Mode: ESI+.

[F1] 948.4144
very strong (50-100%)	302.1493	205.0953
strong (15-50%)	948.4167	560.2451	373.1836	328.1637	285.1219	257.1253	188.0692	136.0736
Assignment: Best ion formula, uncertain: C49H58N9O11+. Confidence 0.72. RT 4.4 min.

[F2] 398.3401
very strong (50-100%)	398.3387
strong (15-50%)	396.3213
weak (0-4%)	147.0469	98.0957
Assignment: Ion formula C27H44NO+; adduct and structure open. This scan alone may not settle the call. RT 4.0 min.

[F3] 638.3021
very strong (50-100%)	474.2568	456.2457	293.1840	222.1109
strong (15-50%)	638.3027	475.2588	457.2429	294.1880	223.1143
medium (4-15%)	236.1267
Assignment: Ion C34H44N3O9+, likely [M+H]+ of C34H43N3O9; structure open. Likely class: Phenols. This scan alone may not settle the call. Confidence 0.71. RT 3.6 min.
Peak formulas, by exact mass: 222.1109 C12H16NO3+ | 236.1267 C13H18NO3+ | 293.1840 C16H25N2O3+ | 638.3027 C34H44N3O9+ precursor
Candidates for C34H43N3O9 [M+H]+, with the chance of each: O=C(CCc1ccc(O)c(O)c1)NCCCCN(CCCNC(=O)CCc1ccc(O)c(O)c1)C(=O)CCc1ccc(O)c(O)c1, p=0.36 | other, p=0.64

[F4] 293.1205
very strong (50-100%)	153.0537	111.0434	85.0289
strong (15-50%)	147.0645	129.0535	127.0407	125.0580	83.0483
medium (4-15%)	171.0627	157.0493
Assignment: Mass differences fit C6H10O4 to 147.0645. Small ions: 85.0289 C4H5O2+. RT 4.1 min.

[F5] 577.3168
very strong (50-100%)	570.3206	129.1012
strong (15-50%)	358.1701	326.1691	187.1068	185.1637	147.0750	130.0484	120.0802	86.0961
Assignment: Small ions: 86.0961 C5H12N+. RT 3.4 min.

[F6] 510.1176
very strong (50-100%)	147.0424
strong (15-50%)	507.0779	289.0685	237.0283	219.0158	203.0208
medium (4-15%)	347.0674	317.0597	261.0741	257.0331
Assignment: Tentative formulas, best first: C29H20NO8+ (score 0.17, explains 91%). RT 3.6 min.

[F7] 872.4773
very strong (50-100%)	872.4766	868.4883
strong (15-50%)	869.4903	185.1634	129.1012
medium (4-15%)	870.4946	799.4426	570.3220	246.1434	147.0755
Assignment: No confident match or formula. RT 3.5 min.

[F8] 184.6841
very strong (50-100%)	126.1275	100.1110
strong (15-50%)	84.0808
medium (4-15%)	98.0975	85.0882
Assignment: Unknown. RT 3.7 min.

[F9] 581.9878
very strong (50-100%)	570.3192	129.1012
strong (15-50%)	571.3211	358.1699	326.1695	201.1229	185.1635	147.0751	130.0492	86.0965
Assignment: Small ions: 86.0965 C5H12N+. RT 3.5 min.

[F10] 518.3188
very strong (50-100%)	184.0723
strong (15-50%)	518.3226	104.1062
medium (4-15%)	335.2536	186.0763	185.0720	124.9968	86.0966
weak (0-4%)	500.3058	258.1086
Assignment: Ion C26H49NO7P+, likely [M+H]+ of C26H48NO7P; structure open. Likely class: Glycerophospholipids. Confidence 0.89. RT 6.0 min.
Peak formulas, by exact mass: 86.0966 C5H12N+ | 104.1062 C5H14NO+ | 184.0723 C5H15NO4P+ | 335.2536 C21H35O3+ | 518.3226 C26H49NO7P+ precursor

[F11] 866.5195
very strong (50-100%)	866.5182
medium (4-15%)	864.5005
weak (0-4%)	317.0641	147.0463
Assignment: Best ion formula, uncertain: C46H76NO14+. This scan alone may not settle the call. RT 4.4 min.

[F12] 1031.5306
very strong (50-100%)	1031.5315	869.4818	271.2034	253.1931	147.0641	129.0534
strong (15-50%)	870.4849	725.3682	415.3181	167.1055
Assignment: Ion C51H83O21+, likely [M+H-H2O]+ of C51H84O22; structure open. Likely class: Steroids and steroid derivatives. This scan alone may not settle the call. Confidence 0.84. RT 4.1 min.
Peak formulas, by exact mass: 129.0534 C6H9O3+ | 147.0641 C6H11O4+ | 167.1055 C10H15O2+ | 253.1931 C19H25+ | 271.2034 C19H27O+ | 415.3181 C27H43O3+ | 725.3682 C37H57O14+ | 869.4818 C45H73O16+ | 1031.5315 C51H83O21+ precursor
Candidates, with the chance of each: Protodioscin, CC(CCC1(O)OC2CC3C4CC=C5CC(OC6OC(CO)C(OC7OC(C)C(O)C(O)C7O)C(O)C6OC6OC(C)C(O)C(O)C6O)CCC5(C)C4CCC3(C)C2C1C)COC1OC(CO)C(O)C(O)C1O as [M+H-H2O]+, p=0.25 | Pseudoprotodioscin, CC1=C(CCC(C)COC2OC(CO)C(O)C(O)C2O)OC2CC3C4CC=C5CC(OC6OC(CO)C(OC7OC(C)C(O)C(O)C7O)C(O)C6OC6OC(C)C(O)C(O)C6O)CCC5(C)C4CCC3(C)C12 as [M+H]+, p=0.07 | CC1=C(CCC(C)COC2OC(CO)C(O)C(O)C2O)OC2CC3C4CC=C5CC(OC6OC(CO)C(O)C(OC7OC(C)C(O)C(O)C7O)C6OC6OC(C)C(O)C(O)C6O)CCC5(C)C4CCC3(C)C12 as [M+H]+, p=0.07 | CC(CCC1(O)OC2CC3C4CC=C5CC(OC6OC(CO)C(O)C(OC7OC(C)C(O)C(O)C7O)C6OC6OC(C)C(O)C(O)C6O)CCC5(C)C4CCC3(C)C2C1C)COC1OC(CO)C(O)C(O)C1O as [M+H-H2O]+, p=0.04 | other, p=0.57

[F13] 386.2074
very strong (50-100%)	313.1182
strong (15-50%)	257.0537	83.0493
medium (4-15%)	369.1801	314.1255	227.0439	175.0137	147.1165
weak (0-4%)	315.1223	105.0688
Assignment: Tentative formulas, best first: C21H28N3O4+ (score 0.75, explains 96%). Under C21H28N3O4+: assigned ions: 369.1801 C21H25N2O4+, 313.1182 C17H17N2O4+, 257.0537 C13H9N2O4+, 227.0439 C12H7N2O3+, 147.1165 C11H15+, 83.0493 C5H7O+. RT 6.3 min.

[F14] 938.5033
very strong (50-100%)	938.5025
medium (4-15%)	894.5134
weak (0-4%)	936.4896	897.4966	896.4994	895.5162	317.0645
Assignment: Mass differences fit C2H2O to 896.4994, CO2 to 894.5134. RT 4.2 min.

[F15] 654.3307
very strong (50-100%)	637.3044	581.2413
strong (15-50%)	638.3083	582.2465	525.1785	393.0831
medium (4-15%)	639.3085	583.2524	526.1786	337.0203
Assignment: Mass differences fit NH3 to 637.3044. Tentative formulas, best first: C29H52NO15+ (score 0.36, explains 100%); C42H44N3O4+ (score 0.11, explains 100%). RT 8.3 min.

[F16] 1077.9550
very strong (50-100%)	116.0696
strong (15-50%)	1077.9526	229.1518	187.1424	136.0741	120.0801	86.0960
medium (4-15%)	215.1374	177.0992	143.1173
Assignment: Small ions: 116.0696 C5H10NO2+, 86.0960 C5H12N+. RT 4.9 min.

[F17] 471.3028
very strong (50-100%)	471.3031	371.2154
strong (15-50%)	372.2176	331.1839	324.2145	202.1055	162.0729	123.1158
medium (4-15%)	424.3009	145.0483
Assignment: Best ion formula, uncertain: C24H43N2O7+. This scan alone may not settle the call. Confidence 0.76. RT 4.5 min.
Peak formulas, by exact mass: 123.1158 C9H15+ | 145.0483 C6H9O4+ | 202.1055 C9H16NO4+ | 324.2145 C18H30NO4+ | 331.1839 C15H27N2O6+ | 371.2154 C18H31N2O6+ | 471.3031 C24H43N2O7+ precursor

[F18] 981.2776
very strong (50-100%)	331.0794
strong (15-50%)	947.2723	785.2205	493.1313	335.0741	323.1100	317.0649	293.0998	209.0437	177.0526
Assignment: Best ion formula, uncertain: C44H53O25+. Confidence 0.63. RT 3.3 min.
Peak formulas, by exact mass: 177.0526 C10H9O3+ | 209.0437 C10H9O5+ | 293.0998 C15H17O6+ | 317.0649 C16H13O7+ | 323.1100 C16H19O7+ | 331.0794 C17H15O7+ | 335.0741 C16H15O8+

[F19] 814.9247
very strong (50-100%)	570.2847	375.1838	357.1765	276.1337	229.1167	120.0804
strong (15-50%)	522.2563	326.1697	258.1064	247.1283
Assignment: No confident match or formula. RT 4.8 min.

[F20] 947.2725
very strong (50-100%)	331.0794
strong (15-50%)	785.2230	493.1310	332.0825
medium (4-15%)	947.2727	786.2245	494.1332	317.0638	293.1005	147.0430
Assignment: Ion C44H51O23+, likely [M]+ of C44H51O23; structure open. Likely class: Flavonoids. This scan alone may not settle the call. Confidence 0.91. RT 3.4 min.
Peak formulas, by exact mass: 147.0430 C9H7O2+ | 293.1005 C15H17O6+ | 317.0638 C16H13O7+ | 331.0794 C17H15O7+ | 785.2230 C38H41O18+ | 947.2727 C44H51O23+ precursor
Candidates for C44H51O23 [M]+, with the chance of each: Malvidin-3-(p-coumaroyl)-rutinoside-5-glucoside, COc1cc(-c2[o+]c3cc(O)cc(OC4OC(CO)C(O)C(O)C4O)c3cc2OC2OC(COC3OC(C)C(OC(=O)C=Cc4ccc(O)cc4)C(O)C3O)C(O)C(O)C2O)cc(OC)c1O, p=0.47 | COc1cc(-c2[o+]c3cc(O)cc(OC4OC(CO)C(O)C(O)C4O)c3cc2OC2OC(COC3OC(C)C(O)C(O)C3O)C(O)C(OC(=O)C=Cc3ccc(O)cc3)C2O)cc(OC)c1O, p=0.04 | other, p=0.49

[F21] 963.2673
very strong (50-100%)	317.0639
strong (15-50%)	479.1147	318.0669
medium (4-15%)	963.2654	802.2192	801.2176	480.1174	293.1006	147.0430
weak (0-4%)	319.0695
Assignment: [M]+ of C44H51O24; a weak lead is COc1cc(C=CC(=O)OC2C(C)OC(OCC3OC(Oc4cc5c(OC6OC(CO)C(O)C(O)C6O)cc(O)cc5[o+]c4-c4cc(O)c(O)c(OC)c4)C(O)C(O)C3O)C(O)C2O)ccc1O or something close to it. Likely class: Flavonoids. This scan alone may not settle the call. Confidence 0.51. RT 3.3 min.
Peak formulas, by exact mass: 147.0430 C9H7O2+ | 293.1006 C15H17O6+ | 317.0639 C16H13O7+ | 801.2176 C38H41O19+ | 963.2654 C44H51O24+ precursor
Candidates for C44H51O24 [M]+, with the chance of each: COc1cc(C=CC(=O)OC2C(C)OC(OCC3OC(Oc4cc5c(OC6OC(CO)C(O)C(O)C6O)cc(O)cc5[o+]c4-c4cc(O)c(O)c(OC)c4)C(O)C(O)C3O)C(O)C2O)ccc1O, p=0.27 | COc1ccc(C=CC(=O)OC2C(C)OC(OCC3OC(Oc4cc5c(OC6OC(CO)C(O)C(O)C6O)cc(O)cc5[o+]c4-c4cc(O)c(O)c(OC)c4)C(O)C(O)C3O)C(O)C2O)cc1O, p=0.03 | COc1cc(C=CC(=O)OC2C(O)C(C)OC(OC3C(CO)OC(Oc4cc5c(OC6OC(CO)C(O)C(O)C6O)cc(O)cc5[o+]c4-c4cc(O)c(O)c(OC)c4)C(O)C3O)C2O)ccc1O, p=0.03 | other, p=0.67

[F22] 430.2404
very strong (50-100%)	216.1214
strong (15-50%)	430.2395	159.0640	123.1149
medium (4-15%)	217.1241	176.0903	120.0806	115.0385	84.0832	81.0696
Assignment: Likely COC(=O)CCC(=O)OCCN1C(C)(C)CC(OC(=O)CCC(=O)OC)CC1(C)C (C21H35NO8, [M+H]+). Likely class: Carboxylic acids and derivatives. Confidence 0.78. RT 3.4 min.
Peak formulas, by exact mass: 81.0696 C6H9+ | 115.0385 C5H7O3+ | 120.0806 C8H10N+ | 123.1149 C9H15+ | 159.0640 C7H11O4+ | 176.0903 C7H14NO4+ | 216.1214 C10H18NO4+ | 430.2395 C21H36NO8+ precursor
Candidates for C21H35NO8 [M+H]+, with the chance of each: COC(=O)CCC(=O)OCCN1C(C)(C)CC(OC(=O)CCC(=O)OC)CC1(C)C, p=0.78 | other, p=0.22

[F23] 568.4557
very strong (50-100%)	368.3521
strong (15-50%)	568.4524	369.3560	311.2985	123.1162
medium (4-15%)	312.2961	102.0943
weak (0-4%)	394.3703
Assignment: Ion C33H62NO6+, likely [M+H]+ of C33H61NO6; structure open. Confidence 0.85. RT 8.0 min.
Peak formulas, by exact mass: 123.1162 C9H15+ | 368.3521 C23H46NO2+ | 568.4524 C33H62NO6+ precursor
Candidates for C33H61NO6 [M+H]+, with the chance of each: CCCCCCCCCCCCCCCCCC(=O)OCCN1C(C)(C)CC(OC(=O)CCC(=O)O)CC1(C)C (in silico), p=0.21 | other, p=0.79

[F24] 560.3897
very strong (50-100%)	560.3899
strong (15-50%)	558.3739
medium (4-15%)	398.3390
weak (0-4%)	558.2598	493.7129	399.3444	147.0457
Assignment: Best ion formula, uncertain: C33H54NO6+. RT 4.0 min.

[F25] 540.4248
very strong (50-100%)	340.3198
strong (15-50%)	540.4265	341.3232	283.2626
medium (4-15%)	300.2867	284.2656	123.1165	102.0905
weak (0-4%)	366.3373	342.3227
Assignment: Ion C31H58NO6+, likely [M+H]+ of C31H57NO6; structure open. Likely class: Fatty Acyls. Confidence 0.81. RT 7.4 min.
Peak formulas, by exact mass: 102.0905 C5H12NO+ | 123.1165 C9H15+ | 283.2626 C18H35O2+ | 300.2867 C18H38NO2+ | 340.3198 C21H42NO2+ | 540.4265 C31H58NO6+ precursor
Candidates for C31H57NO6 [M+H]+, with the chance of each: CCCCCCCCCCCCCCCC(=O)OCCN1C(C)(C)CC(OC(=O)CCC(=O)O)CC1(C)C (in silico), p=0.23 | other, p=0.77

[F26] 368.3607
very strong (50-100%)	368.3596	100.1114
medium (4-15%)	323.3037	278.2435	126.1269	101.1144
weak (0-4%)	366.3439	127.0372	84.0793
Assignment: Ion C22H46N3O+, likely [M+H]+ of C22H45N3O; structure open. Confidence 0.75. RT 3.7 min.
Peak formulas, by exact mass: 100.1114 C6H14N+ | 126.1269 C8H16N+ | 323.3037 C20H39N2O+ | 368.3596 C22H46N3O+ precursor
Candidates for C22H45N3O [M+H]+, with the chance of each: C=CCCCCCCCC(=O)N(CCCCN(C)C)CCCCN(C)C (in silico), p=0.20 | other, p=0.80

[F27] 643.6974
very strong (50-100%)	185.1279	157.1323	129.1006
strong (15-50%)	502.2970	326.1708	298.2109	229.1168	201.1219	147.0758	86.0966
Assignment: Small ions: 86.0966 C5H12N+. RT 3.8 min.

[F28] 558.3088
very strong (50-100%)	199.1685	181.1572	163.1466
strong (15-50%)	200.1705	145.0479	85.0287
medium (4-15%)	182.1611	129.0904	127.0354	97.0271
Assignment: Ion C24H48NO13+, likely [M+NH4]+ of C24H44O13; structure open. This scan alone may not settle the call. Confidence 0.90. RT 3.8 min.
Peak formulas, by exact mass: 85.0287 C4H5O2+ | 97.0271 C5H5O2+ | 129.0904 C7H13O2+ | 145.0479 C6H9O4+ | 163.1466 C12H19+ | 181.1572 C12H21O+ | 199.1685 C12H23O2+

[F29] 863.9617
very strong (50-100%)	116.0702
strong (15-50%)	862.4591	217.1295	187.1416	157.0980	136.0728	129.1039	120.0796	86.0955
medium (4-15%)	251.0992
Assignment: Small ions: 129.1039 C6H13N2O+, 116.0702 C5H10NO2+, 86.0955 C5H12N+. RT 4.5 min.

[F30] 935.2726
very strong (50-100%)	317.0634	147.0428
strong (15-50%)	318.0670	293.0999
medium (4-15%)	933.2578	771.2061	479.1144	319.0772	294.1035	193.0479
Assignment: Best ion formula, uncertain: C43H51O23+. Confidence 0.58. RT 3.4 min.
Peak formulas, by exact mass: 147.0428 C9H7O2+ | 193.0479 C10H9O4+ | 293.0999 C15H17O6+ | 317.0634 C16H13O7+ | 771.2061 C37H39O18+

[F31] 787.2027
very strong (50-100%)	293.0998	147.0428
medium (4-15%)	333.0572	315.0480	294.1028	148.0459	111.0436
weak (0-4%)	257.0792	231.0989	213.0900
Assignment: Best ion formula, uncertain: C37H39O19+. Confidence 0.82. RT 3.6 min.
Peak formulas, by exact mass: 111.0436 C6H7O2+ | 147.0428 C9H7O2+ | 293.0998 C15H17O6+ | 315.0480 C16H11O7+

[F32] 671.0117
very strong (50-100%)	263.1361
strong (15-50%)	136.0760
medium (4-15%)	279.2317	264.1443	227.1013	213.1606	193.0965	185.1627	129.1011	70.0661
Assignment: Small ions: 70.0661 C4H8N+. RT 4.0 min.

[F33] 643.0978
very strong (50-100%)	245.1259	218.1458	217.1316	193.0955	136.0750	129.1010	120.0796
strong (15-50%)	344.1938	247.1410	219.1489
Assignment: Not annotated. RT 4.3 min.

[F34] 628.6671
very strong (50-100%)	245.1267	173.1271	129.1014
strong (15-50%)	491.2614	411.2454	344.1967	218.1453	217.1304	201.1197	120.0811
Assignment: Unassigned. RT 4.2 min.

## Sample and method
Organism or sample type: Solanum tuberosum
Acquired on: maXis
Preparation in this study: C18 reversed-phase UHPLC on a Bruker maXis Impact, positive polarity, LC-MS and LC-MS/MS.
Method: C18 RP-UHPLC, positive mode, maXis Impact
Dataset: Food potato 2018
